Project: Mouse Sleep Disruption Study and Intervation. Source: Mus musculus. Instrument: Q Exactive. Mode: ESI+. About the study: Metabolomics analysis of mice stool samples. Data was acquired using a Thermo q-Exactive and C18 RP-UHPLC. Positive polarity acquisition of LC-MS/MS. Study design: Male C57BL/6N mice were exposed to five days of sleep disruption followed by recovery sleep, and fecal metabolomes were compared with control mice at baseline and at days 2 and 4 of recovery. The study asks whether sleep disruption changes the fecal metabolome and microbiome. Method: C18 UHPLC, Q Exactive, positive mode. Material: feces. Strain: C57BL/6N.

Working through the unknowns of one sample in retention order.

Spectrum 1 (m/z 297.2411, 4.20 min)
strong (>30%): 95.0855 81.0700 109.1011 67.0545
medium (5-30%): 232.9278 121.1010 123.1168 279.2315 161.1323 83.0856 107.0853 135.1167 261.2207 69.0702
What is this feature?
Tentatively the lipid FA 18:1;O2 (C18H34O4, [M+H-H2O]+). Estimated probability 0.55.
Fragment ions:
  m/z 67.0545 C5H7+
  m/z 69.0702 C5H9+
  m/z 81.0700 C6H9+
  m/z 83.0856 C6H11+
  m/z 95.0855 C7H11+
  m/z 107.0853 C8H11+ (C10H22O3 lost)
  m/z 109.1011 C8H13+ (C10H20O3 lost)
  m/z 121.1010 C9H13+ (C9H20O3 lost)
  m/z 123.1168 C9H15+ (C9H18O3 lost)
  m/z 135.1167 C10H15+ (C8H18O3 lost)
  m/z 161.1323 C12H17+ (C6H16O3 lost)
  m/z 261.2207 C18H29O+ (2 H2O lost)
  m/z 279.2315 C18H31O2+ (H2O lost)

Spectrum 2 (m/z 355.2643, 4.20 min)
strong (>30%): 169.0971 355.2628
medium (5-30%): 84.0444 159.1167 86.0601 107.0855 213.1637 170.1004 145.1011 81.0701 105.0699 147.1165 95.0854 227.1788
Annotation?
Ion formula C24H35O2+; adduct and structure open. May be an in-source fragment.

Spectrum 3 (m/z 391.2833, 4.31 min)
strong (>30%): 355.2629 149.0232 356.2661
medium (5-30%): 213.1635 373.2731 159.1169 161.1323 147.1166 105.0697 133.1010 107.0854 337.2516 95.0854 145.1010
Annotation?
[M+H]+ of C24H38O4; probably 12-Ketolithocholic acid, CC(CCC(=O)O)C1CCC2C3CCC4CC(O)CCC4(C)C3CC(=O)C12C or a near isomer. Likely class: Steroids and steroid derivatives. Estimated probability 0.73.
Chance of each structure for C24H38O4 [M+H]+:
  12-Ketolithocholic acid, CC(CCC(=O)O)C1CCC2C3CCC4CC(O)CCC4(C)C3CC(=O)C12C: 0.28
  3beta-Hydroxy-11-oxo-5beta-cholan-24-oic Acid, CC(CCC(=O)O)C1CCC2C3CCC4CC(O)CCC4(C)C3C(=O)CC12C: 0.12
  3alpha,7beta-Dihydroxy-5beta-chol-22-en-24-oic Acid, CC(C=CC(=O)O)C1CCC2C3C(O)CC4CC(O)CCC4(C)C3CCC12C: 0.06
  7beta-Hydroxy-12-oxo-5beta-cholan-24-oic Acid, CC(CCC(=O)O)C1CCC2C3C(O)CC4CCCCC4(C)C3CC(=O)C12C: 0.05
  other: 0.49
Fragment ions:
  m/z 95.0854 C7H11+
  m/z 105.0697 C8H9+
  m/z 107.0854 C8H11+
  m/z 133.1010 C10H13+
  m/z 145.1010 C11H13+
  m/z 147.1166 C11H15+
  m/z 149.0232 C8H5O3+
  m/z 159.1169 C12H15+
  m/z 161.1323 C12H17+
  m/z 213.1635 C16H21+ (C8H18O4 lost)
  m/z 337.2516 C24H33O+ (3 H2O lost)
  m/z 355.2629 C24H35O2+ (2 H2O lost)
  m/z 373.2731 C24H37O3+ (H2O lost)

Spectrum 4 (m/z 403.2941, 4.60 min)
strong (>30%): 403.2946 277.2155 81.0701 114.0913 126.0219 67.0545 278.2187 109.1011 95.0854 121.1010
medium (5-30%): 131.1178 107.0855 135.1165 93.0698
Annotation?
Tentative composition C24H39N2O3+. This ion alone may not settle the call. Estimated probability 0.81.
Fragment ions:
  m/z 67.0545 C5H7+
  m/z 81.0701 C6H9+
  m/z 93.0698 C7H9+
  m/z 95.0854 C7H11+
  m/z 107.0855 C8H11+
  m/z 109.1011 C8H13+
  m/z 114.0913 C6H12NO+
  m/z 121.1010 C9H13+
  m/z 131.1178 C6H15N2O+
  m/z 135.1165 C10H15+
  m/z 277.2155 C18H29O2+ (C6H10N2O lost)
  m/z 403.2946 C24H39N2O3+ (precursor)

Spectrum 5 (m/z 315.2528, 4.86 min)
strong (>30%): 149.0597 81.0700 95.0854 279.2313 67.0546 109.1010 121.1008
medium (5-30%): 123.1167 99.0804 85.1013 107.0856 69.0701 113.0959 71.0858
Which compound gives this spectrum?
Ion formula C18H35O4+; adduct and structure open. Likely class: Fatty Acyls. Estimated probability 1.00.
Fragment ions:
  m/z 67.0546 C5H7+
  m/z 69.0701 C5H9+
  m/z 71.0858 C5H11+
  m/z 81.0700 C6H9+
  m/z 85.1013 C6H13+
  m/z 95.0854 C7H11+
  m/z 99.0804 C6H11O+
  m/z 107.0856 C8H11+
  m/z 109.1010 C8H13+
  m/z 113.0959 C7H13O+
  m/z 121.1008 C9H13+ (C9H22O4 lost)
  m/z 123.1167 C9H15+ (C9H20O4 lost)
  m/z 279.2313 C18H31O2+ (2 H2O lost)

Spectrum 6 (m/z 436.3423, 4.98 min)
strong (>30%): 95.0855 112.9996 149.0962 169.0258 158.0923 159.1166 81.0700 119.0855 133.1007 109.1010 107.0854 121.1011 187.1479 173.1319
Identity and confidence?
Tentative composition C26H46NO4+. Estimated probability 0.56.
Fragment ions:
  m/z 81.0700 C6H9+
  m/z 95.0855 C7H11+
  m/z 107.0854 C8H11+
  m/z 109.1010 C8H13+
  m/z 119.0855 C9H11+
  m/z 121.1011 C9H13+
  m/z 133.1007 C10H13+
  m/z 149.0962 C10H13O+
  m/z 159.1166 C12H15+
  m/z 173.1319 C13H17+
  m/z 187.1479 C14H19+

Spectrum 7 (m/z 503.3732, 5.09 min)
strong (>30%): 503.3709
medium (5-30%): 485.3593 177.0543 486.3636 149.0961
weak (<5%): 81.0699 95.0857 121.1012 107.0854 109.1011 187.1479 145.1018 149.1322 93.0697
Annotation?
Ion C29H52NaO5+, likely [M+Na]+ of C29H52O5; structure open. Estimated probability 0.77.
Fragment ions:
  m/z 81.0699 C6H9+
  m/z 93.0697 C7H9+
  m/z 95.0857 C7H11+
  m/z 107.0854 C8H11+
  m/z 109.1011 C8H13+
  m/z 121.1012 C9H13+
  m/z 145.1018 C11H13+
  m/z 149.0961 C10H13O+
  m/z 149.1322 C11H17+
  m/z 177.0543 C10H9O3+
  m/z 187.1479 C14H19+
  m/z 485.3593 C29H50NaO4+ (H2O lost)
  m/z 503.3709 C29H52NaO5+ (precursor)
